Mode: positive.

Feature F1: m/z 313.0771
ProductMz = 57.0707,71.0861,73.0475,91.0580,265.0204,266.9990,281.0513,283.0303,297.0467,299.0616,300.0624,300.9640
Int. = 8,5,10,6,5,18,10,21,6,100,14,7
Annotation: Low-mass fragments fit 71.0861 C5H11+, 57.0707 C4H9+. The spectrum may be mixed. tR 7.4 min. Energy setting: 40.

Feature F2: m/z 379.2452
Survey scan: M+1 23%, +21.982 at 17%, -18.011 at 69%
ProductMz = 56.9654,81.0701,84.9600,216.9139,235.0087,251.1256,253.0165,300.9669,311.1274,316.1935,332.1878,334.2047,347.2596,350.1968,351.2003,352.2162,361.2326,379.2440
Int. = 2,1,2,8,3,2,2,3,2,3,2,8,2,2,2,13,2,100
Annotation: Low-mass fragments fit 81.0701 C6H9+. tR 7.4 min. Energy setting: 40.

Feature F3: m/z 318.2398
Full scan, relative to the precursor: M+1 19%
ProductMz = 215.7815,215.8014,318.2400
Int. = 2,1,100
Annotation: Best ion formula, uncertain: C18H33NNaO2+. Another ion of the same compound would help confirm this. tR 7.4 min. Energy setting: 40.

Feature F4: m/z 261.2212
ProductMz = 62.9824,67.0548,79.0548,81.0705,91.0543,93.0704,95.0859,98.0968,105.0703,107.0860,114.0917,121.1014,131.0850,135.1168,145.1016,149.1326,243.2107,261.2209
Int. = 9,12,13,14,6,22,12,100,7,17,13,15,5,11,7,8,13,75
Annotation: The ion is C18H29O+. The spectrum may be mixed. tR 7.4 min. Energy setting: 40.
Peaks:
67.0548 = C5H7+
79.0548 = C6H7+
81.0705 = C6H9+
91.0543 = C7H7+
93.0704 = C7H9+
95.0859 = C7H11+
105.0703 = C8H9+
107.0860 = C8H11+
121.1014 = C9H13+
131.0850 = C10H11+
135.1168 = C10H15+
145.1016 = C11H13+
149.1326 = C11H17+
243.2107 = C18H27+ (loss of H2O)
261.2209 = precursor

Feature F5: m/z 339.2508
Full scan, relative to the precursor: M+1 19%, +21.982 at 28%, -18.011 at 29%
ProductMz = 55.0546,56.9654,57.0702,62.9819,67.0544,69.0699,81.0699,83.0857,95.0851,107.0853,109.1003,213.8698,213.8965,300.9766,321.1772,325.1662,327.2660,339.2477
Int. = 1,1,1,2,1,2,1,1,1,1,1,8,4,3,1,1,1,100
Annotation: Low-mass fragments fit 107.0853 C8H11+, 95.0851 C7H11+, 83.0857 C6H11+, 81.0699 C6H9+, 69.0699 C5H9+, 67.0544 C5H7+, 57.0702 C4H9+, 55.0546 C4H7+. tR 7.4 min. Energy setting: 40.

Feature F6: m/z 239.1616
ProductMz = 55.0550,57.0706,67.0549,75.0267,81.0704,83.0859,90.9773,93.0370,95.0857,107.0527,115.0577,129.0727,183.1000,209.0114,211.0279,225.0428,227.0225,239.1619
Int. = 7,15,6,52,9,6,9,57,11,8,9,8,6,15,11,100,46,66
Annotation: Best ion formula, uncertain: C12H24NaO3+. This spectrum alone may not be enough to confirm it. Some main peaks are unassigned, so the spectrum may be mixed. The spectrum may be mixed. tR 7.4 min. Energy setting: 40.

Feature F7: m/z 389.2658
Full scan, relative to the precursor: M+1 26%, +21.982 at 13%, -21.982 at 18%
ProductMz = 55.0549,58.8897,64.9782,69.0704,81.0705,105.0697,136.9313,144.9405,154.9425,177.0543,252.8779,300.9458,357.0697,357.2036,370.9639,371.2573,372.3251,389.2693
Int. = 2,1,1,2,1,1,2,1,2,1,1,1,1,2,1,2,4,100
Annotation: Neutral losses: H2O to 371.2573. Low-mass fragments fit 105.0697 C8H9+, 81.0705 C6H9+, 69.0704 C5H9+, 55.0549 C4H7+. tR 7.4 min. Energy setting: 40.

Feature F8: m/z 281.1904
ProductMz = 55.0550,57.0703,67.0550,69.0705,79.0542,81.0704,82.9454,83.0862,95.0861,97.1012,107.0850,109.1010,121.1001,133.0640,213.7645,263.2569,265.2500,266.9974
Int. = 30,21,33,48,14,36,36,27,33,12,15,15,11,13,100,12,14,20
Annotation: Low-mass fragments fit 109.1010 C8H13+, 107.0850 C8H11+, 97.1012 C7H13+, 95.0861 C7H11+, 83.0862 C6H11+, 81.0704 C6H9+, 79.0542 C6H7+, 69.0705 C5H9+, 67.0550 C5H7+, 57.0703 C4H9+, 55.0550 C4H7+. The spectrum may be mixed. tR 7.4 min. Energy setting: 40.

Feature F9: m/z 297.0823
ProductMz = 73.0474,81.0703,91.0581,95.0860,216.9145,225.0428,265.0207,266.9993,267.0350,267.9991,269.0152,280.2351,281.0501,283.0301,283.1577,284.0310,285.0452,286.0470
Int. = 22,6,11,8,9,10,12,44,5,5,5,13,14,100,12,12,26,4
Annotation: Reads as metal adduct ion. A better scan would help confirm this. The spectrum may be mixed. tR 7.4 min. Energy setting: 40.

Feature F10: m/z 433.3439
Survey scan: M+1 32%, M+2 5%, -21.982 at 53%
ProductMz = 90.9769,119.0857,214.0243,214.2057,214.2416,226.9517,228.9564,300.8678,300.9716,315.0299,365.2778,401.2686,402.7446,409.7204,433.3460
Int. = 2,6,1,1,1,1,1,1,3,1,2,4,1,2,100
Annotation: The ion is C29H46NaO+. Another ion of the same compound would help confirm this. tR 7.4 min. Energy setting: 40.

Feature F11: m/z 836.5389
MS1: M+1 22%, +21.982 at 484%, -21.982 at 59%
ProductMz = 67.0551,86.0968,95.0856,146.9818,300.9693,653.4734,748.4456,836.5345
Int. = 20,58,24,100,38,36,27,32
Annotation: Ion C44H80NNaO10P+, likely [M+Na]+ of C44H80NO10P; structure open. Likely class: Glycerophospholipids. tR 7.4 min. Energy setting: 40.
Peaks:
67.0551 = C5H7+
86.0968 = C5H12N+
95.0856 = C7H11+
146.9818 = C2H5NaO4P+
653.4734 = C41H66O4P+
836.5345 = precursor

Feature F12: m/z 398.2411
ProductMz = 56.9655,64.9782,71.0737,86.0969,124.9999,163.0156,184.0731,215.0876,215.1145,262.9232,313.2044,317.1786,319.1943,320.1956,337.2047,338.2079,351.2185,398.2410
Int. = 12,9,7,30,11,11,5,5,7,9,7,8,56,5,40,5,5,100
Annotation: Low-mass fragments fit 86.0969 C5H12N+. The spectrum may be mixed. tR 7.4 min. Energy setting: 40.

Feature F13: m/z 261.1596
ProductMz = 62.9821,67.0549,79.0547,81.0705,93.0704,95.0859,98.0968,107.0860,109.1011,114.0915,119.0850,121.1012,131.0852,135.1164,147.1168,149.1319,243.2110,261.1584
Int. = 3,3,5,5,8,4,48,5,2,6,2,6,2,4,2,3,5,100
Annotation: Candidate ion formulas, none certain: C15H21N2O2+ (score 0.66, explains 81%). The first would be C15H20N2O2 as [M+H]+. Under C15H21N2O2+: main product ions: 149.1319 C11H17+, 147.1168 C11H15+, 135.1164 C10H15+, 131.0852 C10H11+, 121.1012 C9H13+, 119.0850 C9H11+, 114.0915 C6H12NO+, 109.1011 C8H13+, 107.0860 C8H11+, 98.0968 C6H12N+, 95.0859 C7H11+, 93.0704 C7H9+, 81.0705 C6H9+, 79.0547 C6H7+, 67.0549 C5H7+. The spectrum may be mixed. tR 7.4 min. Energy setting: 40.

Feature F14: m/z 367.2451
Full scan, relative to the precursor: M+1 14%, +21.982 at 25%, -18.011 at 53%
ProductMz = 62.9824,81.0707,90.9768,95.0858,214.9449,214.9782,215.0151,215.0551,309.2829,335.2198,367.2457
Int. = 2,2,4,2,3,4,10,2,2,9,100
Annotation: Best ion formula, uncertain: C19H36NaO5+. Another ion of the same compound would help confirm this. tR 7.4 min. Energy setting: 40.

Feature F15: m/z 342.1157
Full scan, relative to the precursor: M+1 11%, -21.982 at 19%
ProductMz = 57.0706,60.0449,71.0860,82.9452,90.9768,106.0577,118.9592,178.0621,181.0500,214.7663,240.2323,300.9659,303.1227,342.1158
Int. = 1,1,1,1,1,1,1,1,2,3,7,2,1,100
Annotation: Low-mass fragments fit 71.0860 C5H11+, 60.0449 C2H6NO+, 57.0706 C4H9+. tR 7.4 min. Energy setting: 40.

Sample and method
Organism: Triticum aestivum
Mass spectrometer: Thermo Q Exactive HF-X Orbitrap
Sample: extract: 80% methanol; method: positive polarity, C18; material: grain; strain: Zhengmai 7698; chromatography: Reversed phase; Thermo Hypersil GOLD C18 (100 x 2.1mm, 1.9um); cultivar: ZM7698
Study: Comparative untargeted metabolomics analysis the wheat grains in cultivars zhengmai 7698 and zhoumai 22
